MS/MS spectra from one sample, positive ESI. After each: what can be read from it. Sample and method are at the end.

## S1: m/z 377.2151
331.215 (4), 283.140 (5, C12H19N4O4+ loss of C2H10N2O2), 274.144 (3), 253.145 (7), 239.126 (7), 207.097 (17), 178.092 (13), 177.088 (100), 164.073 (6), 163.073 (47)
Result: Likely COCN(CO)c1nc(N(COC)COC)nc(N(COC)COC)n1 (C14H28N6O6, [M+H]+). Elutes at 2.2 min.
Chance of each structure for C14H28N6O6 [M+H]+: COCN(CO)c1nc(N(COC)COC)nc(N(COC)COC)n1: 0.79 | COCN(COC)c1nc(N(COC)COC)nc(N(COC)OC)n1: 0.05 | not listed: 0.16

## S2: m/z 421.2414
329.195 (6, C13H25N6O4+ loss of C3H8O3), 283.153 (10), 253.145 (8), 208.101 (2), 207.101 (24), 193.117 (4), 178.090 (9), 177.090 (100)
Result: Likely COCOCN(COC)c1nc(N(COC)COC)nc(N(COC)COC)n1 (C16H32N6O7, [M+H]+). Class: Organonitrogen compounds. Elutes at 2.4 min.
Chance of each structure for C16H32N6O7 [M+H]+: COCOCN(COC)c1nc(N(COC)COC)nc(N(COC)COC)n1: 0.75 | not listed: 0.25

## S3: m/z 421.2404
329.193 (5, C13H25N6O4+ loss of C3H8O3), 283.154 (9), 253.143 (7), 208.103 (4), 207.101 (26), 178.091 (11), 177.090 (100)
Result: Likely COCOCN(COC)c1nc(N(COC)COC)nc(N(COC)COC)n1 (C16H32N6O7, [M+H]+). Class: Organonitrogen compounds. Elutes at 2.7 min.
Chance of each structure for C16H32N6O7 [M+H]+: COCOCN(COC)c1nc(N(COC)COC)nc(N(COC)COC)n1: 0.75 | not listed: 0.25

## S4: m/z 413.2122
413.210 (100, precursor), 381.190 (13, C14H26N6NaO5+ loss of CH4O), 370.183 (2), 369.183 (10, C13H26N6NaO5+ loss of C2H4O), 351.203 (2), 349.161 (3), 337.150 (6, C13H22N4NaO5+ loss of C2H8N2O), 207.093 (3), 177.088 (6), 163.070 (3)
Result: [M+Na]+ of C15H30N6O6; best candidate, uncertain: Hexa(methoxymethyl)melamine, COCN(COC)c1nc(N(COC)COC)nc(N(COC)COC)n1. Elutes at 2.9 min.

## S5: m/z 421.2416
329.195 (6, C13H25N6O4+ loss of C3H8O3), 284.153 (2), 283.153 (10), 253.143 (9), 208.102 (3), 207.101 (29), 193.120 (2), 178.091 (9), 177.090 (100)
Result: Likely COCOCN(COC)c1nc(N(COC)COC)nc(N(COC)COC)n1 (C16H32N6O7, [M+H]+). Class: Organonitrogen compounds. Elutes at 3.1 min.
Chance of each structure for C16H32N6O7 [M+H]+: COCOCN(COC)c1nc(N(COC)COC)nc(N(COC)COC)n1: 0.75 | not listed: 0.25

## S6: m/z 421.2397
329.197 (6, C13H25N6O4+ loss of C3H8O3), 284.155 (2), 283.153 (10), 254.143 (2), 253.142 (10), 208.106 (4), 207.100 (30), 193.123 (2), 178.092 (12), 177.089 (100)
Result: Likely COCOCN(COC)c1nc(N(COC)COC)nc(N(COC)COC)n1 (C16H32N6O7, [M+H]+). Elutes at 3.2 min.
Chance of each structure for C16H32N6O7 [M+H]+: COCOCN(COC)c1nc(N(COC)COC)nc(N(COC)COC)n1: 0.75 | not listed: 0.25

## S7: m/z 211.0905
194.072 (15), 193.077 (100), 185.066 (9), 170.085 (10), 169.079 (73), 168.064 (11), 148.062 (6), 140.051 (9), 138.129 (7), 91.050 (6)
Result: Composition C13H11N2O+; not identified further. A better scan would help confirm this. Elutes at 3.6 min.

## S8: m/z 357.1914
355.281 (18), 319.227 (18), 271.156 (100, C10H24KN4O2+ loss of C4H6O2), 254.148 (16), 253.144 (95, C10H22KN4O+), 201.130 (27), 177.089 (23, C6H13N2O4+), 102.092 (43, C5H12NO+), 100.037 (19), 99.077 (50)
Result: Ion formula probably C14H30KN4O4+. Elutes at 4.1 min.
Chance of each structure for C14H30N4O4 [M+K]+: NCCCCCN(O)C(=O)CCC(=O)NCCCCCNO (in silico): 0.18 | not listed: 0.82

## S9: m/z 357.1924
355.277 (19), 298.277 (22), 271.155 (98, C10H24KN4O2+ loss of C4H6O2), 254.141 (15), 253.146 (100, C10H22KN4O+), 201.126 (25, C9H17N2O3+), 177.089 (21, C6H13N2O4+), 102.092 (49, C5H12NO+), 100.036 (17), 99.080 (24, C6H11O+)
Result: Ion formula probably C14H30KN4O4+. Elutes at 4.1 min.
Chance of each structure for C14H30N4O4 [M+K]+: NCCCCCN(O)C(=O)CCC(=O)NCCCCCNO (in silico): 0.18 | not listed: 0.82

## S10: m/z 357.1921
319.232 (21), 298.269 (22), 272.163 (14), 271.154 (64, C10H24KN4O2+ loss of C4H6O2), 254.143 (20), 253.146 (100), 201.123 (20, C9H17N2O3+), 177.089 (21, C6H13N2O4+), 102.093 (50, C5H12NO+), 99.081 (29, C6H11O+)
Result: Ion formula probably C14H30KN4O4+. Elutes at 4.2 min.
Chance of each structure for C14H30N4O4 [M+K]+: NCCCCCN(O)C(=O)CCC(=O)NCCCCCNO (in silico): 0.18 | not listed: 0.82

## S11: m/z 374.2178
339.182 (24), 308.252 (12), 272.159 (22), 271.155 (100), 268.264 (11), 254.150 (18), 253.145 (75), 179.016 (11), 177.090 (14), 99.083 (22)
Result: Losses from the precursor: H2O + NH3 to 339.182. Ranked ion formulas (unconfirmed): C16H33NNaO7+, score 0.09. Elutes at 4.3 min.

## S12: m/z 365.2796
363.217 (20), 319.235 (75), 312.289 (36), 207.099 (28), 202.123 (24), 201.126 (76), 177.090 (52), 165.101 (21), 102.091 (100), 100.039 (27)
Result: Losses from the precursor: C2H6O to 319.235. Ranked ion formulas (unconfirmed): C21H37N2O3+, score 0.12. Elutes at 4.3 min.

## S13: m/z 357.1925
298.275 (34), 272.159 (13), 271.157 (64), 254.148 (11), 253.145 (100, C10H22KN4O+), 201.126 (21), 177.085 (24), 102.090 (30), 100.039 (16, C4H6NO2+), 99.082 (25, C6H11O+)
Result: Ion formula probably C14H30KN4O4+. Elutes at 4.5 min.
Chance of each structure for C14H30N4O4 [M+K]+: NCCCCCN(O)C(=O)CCC(=O)NCCCCCNO (in silico): 0.18 | not listed: 0.82

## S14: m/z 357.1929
312.291 (10), 298.274 (29), 272.160 (21), 271.155 (100, C10H24KN4O2+ loss of C4H6O2), 254.145 (15), 253.144 (83, C10H22KN4O+), 201.125 (23, C9H17N2O3+), 102.091 (22, C5H12NO+), 100.038 (14), 99.080 (40, C6H11O+)
Result: Ion formula probably C14H30KN4O4+. Elutes at 4.6 min.
Chance of each structure for C14H30N4O4 [M+K]+: NCCCCCN(O)C(=O)CCC(=O)NCCCCCNO (in silico): 0.18 | not listed: 0.82

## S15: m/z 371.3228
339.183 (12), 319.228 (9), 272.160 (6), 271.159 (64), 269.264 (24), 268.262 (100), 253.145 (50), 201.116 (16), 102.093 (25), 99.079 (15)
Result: Small ions: 102.093 C5H12NO+. Elutes at 4.7 min.

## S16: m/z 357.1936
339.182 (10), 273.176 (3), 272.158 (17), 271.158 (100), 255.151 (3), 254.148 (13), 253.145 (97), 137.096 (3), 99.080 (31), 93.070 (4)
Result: Ranked ion formulas (unconfirmed): C19H25N4O3+, score 0.49. Elutes at 4.8 min.

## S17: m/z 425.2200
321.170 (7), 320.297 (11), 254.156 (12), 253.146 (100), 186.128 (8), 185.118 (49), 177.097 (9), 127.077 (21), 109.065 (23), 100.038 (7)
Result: Ranked ion formulas (unconfirmed): C23H29N4O4+, score 0.11. Elutes at 5.0 min.

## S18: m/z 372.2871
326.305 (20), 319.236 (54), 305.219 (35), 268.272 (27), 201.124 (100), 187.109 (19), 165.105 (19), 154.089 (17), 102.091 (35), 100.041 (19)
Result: Small ions: 100.041 C4H6NO2+. Ranked ion formulas (unconfirmed): C19H38N3O4+, score 0.16. Elutes at 5.0 min.

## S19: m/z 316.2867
314.240 (3), 313.231 (8), 257.245 (3), 256.237 (27), 255.234 (100, C16H31O2+ loss of C2H7NO), 161.043 (3), 106.087 (14, C4H12NO2+), 95.082 (3), 88.075 (5, C4H10NO+)
Result: [M+H]+ of C18H37NO3; probably N,N-bis(2-hydroxyethyl)tetradecanamide, CCCCCCCCCCCCCC(=O)N(CCO)CCO or a near isomer. Class: Fatty Acyls. Elutes at 5.1 min.
Chance of each structure for C18H37NO3 [M+H]+: N,N-bis(2-hydroxyethyl)tetradecanamide, CCCCCCCCCCCCCC(=O)N(CCO)CCO: 0.70 | not listed: 0.30

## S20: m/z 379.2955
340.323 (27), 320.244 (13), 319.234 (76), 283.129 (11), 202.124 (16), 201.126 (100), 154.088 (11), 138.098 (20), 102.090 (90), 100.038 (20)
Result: Small ions: 154.088 C8H12NO2+. Elutes at 5.1 min.

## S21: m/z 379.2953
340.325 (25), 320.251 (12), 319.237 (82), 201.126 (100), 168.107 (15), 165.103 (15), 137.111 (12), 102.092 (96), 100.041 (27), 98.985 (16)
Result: Small ions: 100.041 C4H6NO2+. Ranked ion formulas (unconfirmed): C22H39N2O3+, score 0.12. Elutes at 5.1 min.

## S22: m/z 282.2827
282.280 (100, precursor), 265.254 (56, C18H33O+ loss of NH3), 247.246 (54), 240.269 (71, C16H34N+ loss of C2H2O), 121.102 (64, C9H13+), 111.084 (46), 107.085 (74, C8H11+), 100.076 (69, C5H10NO+), 95.084 (67, C7H11+), 93.070 (59, C7H9+)
Result: Ion formula probably C18H36NO+. A better scan would help confirm this. Elutes at 6.8 min.

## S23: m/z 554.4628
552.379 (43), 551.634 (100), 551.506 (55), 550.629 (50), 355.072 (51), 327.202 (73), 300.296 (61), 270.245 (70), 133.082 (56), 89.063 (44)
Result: Reads as siloxane background ion. A better scan would help confirm this. Elutes at 7.3 min.

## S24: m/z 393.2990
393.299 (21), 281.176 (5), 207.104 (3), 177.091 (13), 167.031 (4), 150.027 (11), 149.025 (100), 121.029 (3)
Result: Likely formula C22H42O4 ([M+Na]+, ion C22H42NaO4+). Some main peaks are unassigned, so the spectrum may be mixed. Elutes at 8.0 min.

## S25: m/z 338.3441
338.341 (100, precursor), 321.320 (62), 303.308 (56, C22H39+ loss of H2O + NH3), 121.100 (35, C9H13+), 114.092 (18, C6H12NO+), 111.080 (30, C7H11O+), 107.086 (24, C8H11+), 100.076 (30, C5H10NO+), 97.098 (50), 95.085 (42, C7H11+)
Result: Composition C22H44NO+; not identified further. Elutes at 8.2 min.

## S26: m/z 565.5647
328.342 (3), 327.338 (14, C20H43N2O+), 311.316 (19), 310.313 (100, C20H40NO+), 309.327 (13, C20H41N2+), 300.310 (2), 299.308 (13, C18H39N2O+), 283.285 (17), 282.281 (93, C18H36NO+), 281.296 (13, C18H37N2+)
Result: [M+H]+ of C36H72N2O2; probably N-[2-(hexadecanoylamino)ethyl]octadecanamide, CCCCCCCCCCCCCCCCCC(=O)NCCNC(=O)CCCCCCCCCCCCCCC or a near isomer. Class: Fatty Acyls. Elutes at 8.2 min.
Chance of each structure for C36H72N2O2 [M+H]+: N-[2-(hexadecanoylamino)ethyl]octadecanamide, CCCCCCCCCCCCCCCCCC(=O)NCCNC(=O)CCCCCCCCCCCCCCC: 0.73 | not listed: 0.27

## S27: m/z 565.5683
328.344 (3), 327.339 (13, C20H43N2O+), 311.316 (20), 310.314 (100, C20H40NO+), 309.329 (13, C20H41N2+), 300.312 (3), 299.308 (14, C18H39N2O+), 283.285 (16), 282.283 (93, C18H36NO+), 281.298 (13, C18H37N2+)
Result: [M+H]+ of C36H72N2O2; probably N-[2-(hexadecanoylamino)ethyl]octadecanamide, CCCCCCCCCCCCCCCCCC(=O)NCCNC(=O)CCCCCCCCCCCCCCC or a near isomer. Class: Fatty Acyls. Elutes at 8.3 min.
Chance of each structure for C36H72N2O2 [M+H]+: N-[2-(hexadecanoylamino)ethyl]octadecanamide, CCCCCCCCCCCCCCCCCC(=O)NCCNC(=O)CCCCCCCCCCCCCCC: 0.73 | not listed: 0.27

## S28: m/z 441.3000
441.301 (100, precursor), 438.313 (4), 381.184 (4), 316.161 (5), 315.157 (29, C17H24NaO4+)
Result: Ion formula probably C26H42NaO4+. Class: Benzene and substituted derivatives. Elutes at 8.3 min.
Chance of each structure for C26H42O4 [M+Na]+: Diisononyl phthalate, CC(C)CCCCCCOC(=O)c1ccccc1C(=O)OCCCCCCC(C)C: 0.38 | not listed: 0.62

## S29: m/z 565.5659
327.339 (22, C20H43N2O+), 311.317 (24), 310.314 (94, C20H40NO+), 309.327 (12, C20H41N2+), 300.308 (5), 299.305 (15, C18H39N2O+), 284.298 (3), 283.286 (21), 282.282 (100, C18H36NO+), 281.297 (12, C18H37N2+)
Result: [M+H]+ of C36H72N2O2; probably N-[2-(hexadecanoylamino)ethyl]octadecanamide, CCCCCCCCCCCCCCCCCC(=O)NCCNC(=O)CCCCCCCCCCCCCCC or a near isomer. Class: Fatty Acyls. Elutes at 8.6 min.
Chance of each structure for C36H72N2O2 [M+H]+: N-[2-(hexadecanoylamino)ethyl]octadecanamide, CCCCCCCCCCCCCCCCCC(=O)NCCNC(=O)CCCCCCCCCCCCCCC: 0.73 | not listed: 0.27

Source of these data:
Source given for the study: Actinomyces
Instrument: micrOTOF-Q II
Study design: Marine actinomycete strains were grown alone and in co-culture, with lomovitacin-C and lymphostin standards and media controls, to study antibiotic production by microbial interactions. Runs were acquired on a micrOTOF-Q II.
Sample: treatment: monoculture
Project: Marine Actinos including LomC and Lym standards
Tags: marine actinomycetes, antibiotics, microbial coculture
